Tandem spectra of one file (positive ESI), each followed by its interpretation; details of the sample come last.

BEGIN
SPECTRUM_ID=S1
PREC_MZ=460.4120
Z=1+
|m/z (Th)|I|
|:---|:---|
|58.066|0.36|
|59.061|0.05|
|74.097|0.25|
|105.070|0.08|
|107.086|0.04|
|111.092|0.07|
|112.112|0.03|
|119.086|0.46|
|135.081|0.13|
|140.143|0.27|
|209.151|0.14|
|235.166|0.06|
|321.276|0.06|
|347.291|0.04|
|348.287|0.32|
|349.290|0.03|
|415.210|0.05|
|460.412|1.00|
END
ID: Small ions: 135.081 C9H11O+, 119.086 C9H11+, 111.092 C6H11N2+, 105.070 C8H9+, 74.097 C4H12N+. Retention time: 1.9 min.

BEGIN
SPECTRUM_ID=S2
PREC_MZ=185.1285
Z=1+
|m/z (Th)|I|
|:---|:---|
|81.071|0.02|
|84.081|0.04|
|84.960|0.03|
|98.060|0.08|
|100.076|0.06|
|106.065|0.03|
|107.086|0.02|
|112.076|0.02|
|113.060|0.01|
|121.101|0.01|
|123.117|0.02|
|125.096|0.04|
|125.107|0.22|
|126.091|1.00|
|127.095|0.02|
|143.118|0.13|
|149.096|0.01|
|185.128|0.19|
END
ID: Losses from the precursor: C2H2O to 143.118, C2H4O2 to 125.107. [M+H]+ of C9H16N2O2, probably N-[3-(2-oxopyrrolidin-1-yl)propyl]acetamide, CC(=O)NCCCN1CCCC1=O. (p = 0.76). Retention time: 1.8 min.
Chance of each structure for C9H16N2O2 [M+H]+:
N-[3-(2-oxopyrrolidin-1-yl)propyl]acetamide, CC(=O)NCCCN1CCCC1=O, p=76%
not listed, p=24%

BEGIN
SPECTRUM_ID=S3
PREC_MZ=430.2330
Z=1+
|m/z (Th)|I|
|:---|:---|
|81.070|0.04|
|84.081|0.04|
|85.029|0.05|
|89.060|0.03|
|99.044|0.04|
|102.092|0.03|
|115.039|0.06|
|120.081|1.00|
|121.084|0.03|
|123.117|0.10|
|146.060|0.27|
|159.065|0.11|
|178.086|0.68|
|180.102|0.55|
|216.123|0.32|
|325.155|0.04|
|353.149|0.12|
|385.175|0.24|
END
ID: Small ions: 123.117 C9H15+, 120.081 C8H10N+, 115.039 C5H7O3+, 85.029 C4H5O2+. Often a marker: 120.081 (phenylalanine immonium); isomers are possible. Retention time: 1.9 min.

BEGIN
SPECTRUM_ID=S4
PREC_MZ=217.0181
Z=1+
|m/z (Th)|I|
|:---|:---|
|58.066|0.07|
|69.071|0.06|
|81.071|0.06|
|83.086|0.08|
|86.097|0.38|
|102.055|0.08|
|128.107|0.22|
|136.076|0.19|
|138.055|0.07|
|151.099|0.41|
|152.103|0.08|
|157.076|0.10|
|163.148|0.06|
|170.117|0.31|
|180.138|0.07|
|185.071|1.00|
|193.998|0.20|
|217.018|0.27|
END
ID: Small ions: 81.071 C6H9+. Retention time: 1.8 min.

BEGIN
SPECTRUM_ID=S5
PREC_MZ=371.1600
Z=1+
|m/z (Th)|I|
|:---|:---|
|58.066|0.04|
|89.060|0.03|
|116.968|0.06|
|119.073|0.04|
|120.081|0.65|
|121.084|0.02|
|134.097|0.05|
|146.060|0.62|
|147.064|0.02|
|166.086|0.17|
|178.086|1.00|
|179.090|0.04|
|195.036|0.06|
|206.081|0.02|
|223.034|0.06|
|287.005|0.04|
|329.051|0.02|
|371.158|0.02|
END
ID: Likely COC(=O)NC(Cc1ccccc1)C(=O)NC(Cc1ccccc1)C(=O)O or a close isomer (C20H22N2O5, [M+H]+). (p = 0.76). Retention time: 1.8 min.
Chance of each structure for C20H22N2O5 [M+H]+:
COC(=O)NC(Cc1ccccc1)C(=O)NC(Cc1ccccc1)C(=O)O, p=76%
not listed, p=24%

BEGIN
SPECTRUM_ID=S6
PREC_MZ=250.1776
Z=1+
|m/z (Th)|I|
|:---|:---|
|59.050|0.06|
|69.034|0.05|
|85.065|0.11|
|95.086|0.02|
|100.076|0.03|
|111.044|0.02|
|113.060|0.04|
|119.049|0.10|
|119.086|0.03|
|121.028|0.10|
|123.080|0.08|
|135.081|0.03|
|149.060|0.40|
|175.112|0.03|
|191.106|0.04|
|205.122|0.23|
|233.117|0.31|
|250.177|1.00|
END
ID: Composition C13H25NNaO2+; not identified further. Another ion of the same compound would help confirm this. Retention time: 1.9 min.

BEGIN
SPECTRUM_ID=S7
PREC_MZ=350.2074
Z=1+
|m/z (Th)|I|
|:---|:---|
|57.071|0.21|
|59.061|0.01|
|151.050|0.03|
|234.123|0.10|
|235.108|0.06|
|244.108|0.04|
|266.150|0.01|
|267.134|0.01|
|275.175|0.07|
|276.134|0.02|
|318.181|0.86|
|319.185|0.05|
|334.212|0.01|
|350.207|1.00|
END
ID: Main product ions: 235.108 C12H15N2O3+, 57.071 C4H9+. Likely formula C18H27N3O4 ([M+H]+, ion C18H28N3O4+). Retention time: 1.9 min.

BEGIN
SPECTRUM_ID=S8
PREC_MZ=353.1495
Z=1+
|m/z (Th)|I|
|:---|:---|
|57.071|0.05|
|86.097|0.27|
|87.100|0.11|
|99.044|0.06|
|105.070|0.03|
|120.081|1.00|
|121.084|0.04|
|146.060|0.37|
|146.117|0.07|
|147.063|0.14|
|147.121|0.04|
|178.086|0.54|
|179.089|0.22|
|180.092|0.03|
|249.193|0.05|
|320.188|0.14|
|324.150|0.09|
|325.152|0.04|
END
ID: Best ion formula, uncertain: C20H21N2O4+. (p = 0.68). Retention time: 2.0 min.
Chance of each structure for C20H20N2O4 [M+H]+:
COC(=O)C(Cc1ccccc1)NC(=O)Cc1c[nH]c2ccc(O)cc12 (in silico), p=10%
not listed, p=90%

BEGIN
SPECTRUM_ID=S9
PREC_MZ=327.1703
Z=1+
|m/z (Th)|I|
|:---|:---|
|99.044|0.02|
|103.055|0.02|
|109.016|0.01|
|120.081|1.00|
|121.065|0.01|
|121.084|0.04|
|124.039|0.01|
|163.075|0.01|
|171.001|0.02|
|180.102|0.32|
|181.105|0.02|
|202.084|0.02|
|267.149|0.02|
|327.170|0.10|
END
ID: Fragments: 180.102 C10H14NO2+, 120.081 C8H10N+. Likely COC(=O)C(Cc1ccccc1)NC(=O)C(N)Cc1ccccc1 or a close isomer (C19H22N2O3, [M+H]+). (p = 0.78). Retention time: 1.8 min.
Chance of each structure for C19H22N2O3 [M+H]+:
COC(=O)C(Cc1ccccc1)NC(=O)C(N)Cc1ccccc1, p=78%
not listed, p=22%

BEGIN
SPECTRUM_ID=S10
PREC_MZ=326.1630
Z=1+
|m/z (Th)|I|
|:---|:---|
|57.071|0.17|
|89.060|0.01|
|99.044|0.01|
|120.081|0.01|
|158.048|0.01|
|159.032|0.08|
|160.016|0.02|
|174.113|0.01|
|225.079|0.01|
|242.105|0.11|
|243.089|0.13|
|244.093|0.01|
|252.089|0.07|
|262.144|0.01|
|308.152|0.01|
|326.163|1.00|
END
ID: Peaks explained: 243.089 C12H11N4O2+, 242.105 C12H12N5O+, 57.071 C4H9+. Likely formula C17H19N5O2 ([M+H]+, ion C17H20N5O2+). (p = 0.72). Retention time: 2.0 min.

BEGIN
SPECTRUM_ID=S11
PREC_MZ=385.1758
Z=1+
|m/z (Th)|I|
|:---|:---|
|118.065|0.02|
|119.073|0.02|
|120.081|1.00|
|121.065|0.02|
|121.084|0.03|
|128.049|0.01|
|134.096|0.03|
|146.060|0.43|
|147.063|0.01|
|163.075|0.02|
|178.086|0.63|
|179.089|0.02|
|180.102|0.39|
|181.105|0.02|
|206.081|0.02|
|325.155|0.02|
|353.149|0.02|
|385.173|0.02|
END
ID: [M+H]+ of C21H24N2O5; a weak lead is COC(=O)NC(Cc1ccccc1)C(=O)NC(Cc1ccccc1)C(=O)OC or something close to it. (p = 0.52). Retention time: 1.9 min.
Chance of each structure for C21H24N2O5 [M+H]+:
COC(=O)NC(Cc1ccccc1)C(=O)NC(Cc1ccccc1)C(=O)OC, p=33%
COC(=O)C(Cc1ccccc1)NC(=O)NC(Cc1ccccc1)C(=O)OC, p=4%
not listed, p=63%

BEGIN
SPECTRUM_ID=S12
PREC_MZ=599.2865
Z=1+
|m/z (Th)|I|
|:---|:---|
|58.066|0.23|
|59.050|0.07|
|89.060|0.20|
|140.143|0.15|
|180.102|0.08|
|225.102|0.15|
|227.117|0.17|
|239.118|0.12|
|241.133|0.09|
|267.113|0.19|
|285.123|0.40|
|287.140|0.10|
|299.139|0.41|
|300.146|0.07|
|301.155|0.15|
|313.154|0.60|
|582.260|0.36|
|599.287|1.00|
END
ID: Likely formula C34H38N4O6 ([M+H]+, ion C34H39N4O6+). Retention time: 1.9 min.

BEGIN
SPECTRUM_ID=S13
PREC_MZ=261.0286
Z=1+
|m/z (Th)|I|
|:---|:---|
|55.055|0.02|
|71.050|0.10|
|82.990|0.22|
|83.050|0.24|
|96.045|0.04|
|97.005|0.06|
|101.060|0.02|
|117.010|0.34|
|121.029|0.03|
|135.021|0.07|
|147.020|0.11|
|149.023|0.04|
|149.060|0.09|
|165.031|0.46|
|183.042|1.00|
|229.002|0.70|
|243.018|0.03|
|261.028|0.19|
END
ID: Reads as calcium adduct ion (CaC8H13O7+). (p = 0.67). Retention time: 1.9 min.

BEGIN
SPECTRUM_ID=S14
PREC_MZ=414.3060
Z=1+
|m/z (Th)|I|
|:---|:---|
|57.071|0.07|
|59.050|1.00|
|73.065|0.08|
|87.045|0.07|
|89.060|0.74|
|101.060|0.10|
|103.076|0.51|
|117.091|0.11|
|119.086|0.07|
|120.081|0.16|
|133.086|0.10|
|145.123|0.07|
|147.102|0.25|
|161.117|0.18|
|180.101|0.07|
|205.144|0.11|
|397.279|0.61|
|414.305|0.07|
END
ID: Fragment formulas: 89.060 C4H9O2+, 59.050 C3H7O+. Likely formula C19H40O8 ([M+NH4]+, ion C19H44NO8+). (p = 0.88). Retention time: 1.9 min.
Chance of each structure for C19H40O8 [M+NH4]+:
CCCCOCCOCCOCCOCCOCCOCCOCCOC, p=23%
not listed, p=77%

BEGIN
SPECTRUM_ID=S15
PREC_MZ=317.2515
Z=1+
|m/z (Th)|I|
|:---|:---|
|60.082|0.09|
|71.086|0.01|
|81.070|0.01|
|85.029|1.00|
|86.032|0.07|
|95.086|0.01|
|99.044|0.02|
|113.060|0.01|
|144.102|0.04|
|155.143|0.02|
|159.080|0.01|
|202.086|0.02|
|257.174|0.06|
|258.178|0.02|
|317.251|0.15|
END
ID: Composition C17H34NO4+; not identified further. The selected precursor is its M+1 isotope peak. (p = 0.93). Retention time: 1.9 min.

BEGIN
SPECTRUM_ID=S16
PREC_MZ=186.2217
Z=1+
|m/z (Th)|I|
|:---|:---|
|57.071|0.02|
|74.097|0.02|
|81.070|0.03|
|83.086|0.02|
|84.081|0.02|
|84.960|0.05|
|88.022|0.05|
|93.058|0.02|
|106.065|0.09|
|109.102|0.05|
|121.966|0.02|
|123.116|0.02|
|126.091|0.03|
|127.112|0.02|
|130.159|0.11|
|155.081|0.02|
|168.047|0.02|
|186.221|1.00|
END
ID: Losses from the precursor: C4H8 to 130.159. Fragments: 130.159 C8H20N+, 83.086 C6H11+, 74.097 C4H12N+, 57.071 C4H9+. Composition C12H28N+; not identified further. Retention time: 1.9 min.

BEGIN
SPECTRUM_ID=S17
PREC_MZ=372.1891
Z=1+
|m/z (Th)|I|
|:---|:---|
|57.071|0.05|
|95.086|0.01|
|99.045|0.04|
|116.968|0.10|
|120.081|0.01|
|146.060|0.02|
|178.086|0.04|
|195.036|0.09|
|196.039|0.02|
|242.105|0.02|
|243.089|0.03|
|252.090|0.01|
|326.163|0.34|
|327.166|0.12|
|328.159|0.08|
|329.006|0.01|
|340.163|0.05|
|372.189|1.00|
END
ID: Composition C18H27N3NaO4+; not identified further. Another ion of the same compound would help confirm this. Retention time: 1.9 min.

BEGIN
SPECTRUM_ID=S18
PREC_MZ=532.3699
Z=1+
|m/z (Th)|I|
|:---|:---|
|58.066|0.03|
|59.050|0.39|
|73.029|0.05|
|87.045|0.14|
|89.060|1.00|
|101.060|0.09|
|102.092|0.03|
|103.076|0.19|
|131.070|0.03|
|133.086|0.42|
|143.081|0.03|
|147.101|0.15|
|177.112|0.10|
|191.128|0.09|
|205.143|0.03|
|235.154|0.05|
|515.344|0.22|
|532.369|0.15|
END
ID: Losses from the precursor: NH3 to 515.344. Likely formula C24H50O11 ([M+NH4]+, ion C24H54NO11+). Likely class: Organooxygen compounds. (p = 0.87). Retention time: 1.8 min.
Chance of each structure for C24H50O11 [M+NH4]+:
COCCOCCOCCOCCOCCOCCOCCOCCOCCOCCOC(C)C, p=17%
not listed, p=83%

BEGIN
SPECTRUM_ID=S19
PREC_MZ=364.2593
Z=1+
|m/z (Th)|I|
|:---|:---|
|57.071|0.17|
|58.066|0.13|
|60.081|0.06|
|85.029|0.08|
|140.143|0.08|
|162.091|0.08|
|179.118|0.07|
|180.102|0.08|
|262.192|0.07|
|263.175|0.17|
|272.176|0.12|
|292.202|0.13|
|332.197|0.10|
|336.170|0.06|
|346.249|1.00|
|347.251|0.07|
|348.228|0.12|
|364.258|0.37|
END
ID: Best ion formula, uncertain: C20H34N3O3+. Retention time: 2.0 min.

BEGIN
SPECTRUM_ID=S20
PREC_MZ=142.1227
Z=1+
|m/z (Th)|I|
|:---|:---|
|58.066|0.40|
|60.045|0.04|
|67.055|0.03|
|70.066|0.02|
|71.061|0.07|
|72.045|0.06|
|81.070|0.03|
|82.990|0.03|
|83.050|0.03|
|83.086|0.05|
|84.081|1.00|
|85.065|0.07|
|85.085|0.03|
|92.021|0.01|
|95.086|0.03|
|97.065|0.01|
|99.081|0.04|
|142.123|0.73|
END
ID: Main product ions: 85.065 C5H9O+, 84.081 C5H10N+, 83.086 C6H11+, 72.045 C3H6NO+, 60.045 C2H6NO+, 58.066 C3H8N+. Likely formula C8H15NO ([M+H]+, ion C8H16NO+). (p = 0.72). Retention time: 2.0 min.

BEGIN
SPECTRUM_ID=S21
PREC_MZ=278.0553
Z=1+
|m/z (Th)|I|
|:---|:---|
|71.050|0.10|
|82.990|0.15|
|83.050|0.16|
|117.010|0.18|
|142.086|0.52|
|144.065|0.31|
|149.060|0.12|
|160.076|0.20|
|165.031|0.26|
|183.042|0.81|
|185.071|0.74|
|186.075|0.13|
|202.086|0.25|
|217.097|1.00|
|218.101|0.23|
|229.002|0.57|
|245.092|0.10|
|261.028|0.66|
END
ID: Reads as calcium adduct ion (CaC9H15N2O4Na+). (p = 0.51). Retention time: 1.8 min.

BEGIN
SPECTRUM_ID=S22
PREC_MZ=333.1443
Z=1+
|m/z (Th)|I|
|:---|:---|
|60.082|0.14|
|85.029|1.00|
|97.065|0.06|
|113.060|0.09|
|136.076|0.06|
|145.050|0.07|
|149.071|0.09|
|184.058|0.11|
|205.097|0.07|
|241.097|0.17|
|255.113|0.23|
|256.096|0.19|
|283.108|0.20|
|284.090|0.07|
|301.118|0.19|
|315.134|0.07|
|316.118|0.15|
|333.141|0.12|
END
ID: Losses from the precursor: CH4O to 301.118. Likely formula C17H20N2O5 ([M+H]+, ion C17H21N2O5+). (p = 0.79). Retention time: 1.9 min.

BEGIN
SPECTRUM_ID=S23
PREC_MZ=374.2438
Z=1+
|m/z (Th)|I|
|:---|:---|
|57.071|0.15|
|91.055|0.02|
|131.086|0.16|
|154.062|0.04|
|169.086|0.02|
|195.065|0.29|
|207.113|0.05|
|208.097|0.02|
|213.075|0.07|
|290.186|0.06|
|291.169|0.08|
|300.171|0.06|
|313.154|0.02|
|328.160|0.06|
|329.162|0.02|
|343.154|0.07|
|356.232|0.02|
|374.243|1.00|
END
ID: Small ions: 154.062 C6H8N3O2+, 131.086 C10H11+, 91.055 C7H7+. Retention time: 1.9 min.

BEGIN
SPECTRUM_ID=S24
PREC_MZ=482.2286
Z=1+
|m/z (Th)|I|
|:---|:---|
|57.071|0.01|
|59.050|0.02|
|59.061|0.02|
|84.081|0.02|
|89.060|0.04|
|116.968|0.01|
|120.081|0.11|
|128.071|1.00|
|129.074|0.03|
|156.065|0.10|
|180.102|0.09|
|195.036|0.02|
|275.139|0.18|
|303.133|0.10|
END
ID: Likely formula C26H31N3O6 ([M+H]+, ion C26H32N3O6+). Likely class: Carboxylic acids and derivatives. (p = 0.78). Retention time: 2.0 min.

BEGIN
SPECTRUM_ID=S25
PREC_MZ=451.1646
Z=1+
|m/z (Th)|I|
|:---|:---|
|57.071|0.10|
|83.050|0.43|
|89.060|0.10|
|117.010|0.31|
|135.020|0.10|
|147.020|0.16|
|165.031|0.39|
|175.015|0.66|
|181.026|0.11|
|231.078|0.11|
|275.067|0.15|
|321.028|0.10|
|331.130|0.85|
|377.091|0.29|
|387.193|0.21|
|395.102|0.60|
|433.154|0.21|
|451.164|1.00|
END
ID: Fragments: 175.015 C6H8O4P+, 165.031 C5H10O4P+, 83.050 C5H7O+. Best ion formula, uncertain: C19H33O8P2+. (p = 0.61). Retention time: 1.9 min.

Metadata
Organism: Homo sapiens
Mass spectrometer: Q-Exactive MS
Study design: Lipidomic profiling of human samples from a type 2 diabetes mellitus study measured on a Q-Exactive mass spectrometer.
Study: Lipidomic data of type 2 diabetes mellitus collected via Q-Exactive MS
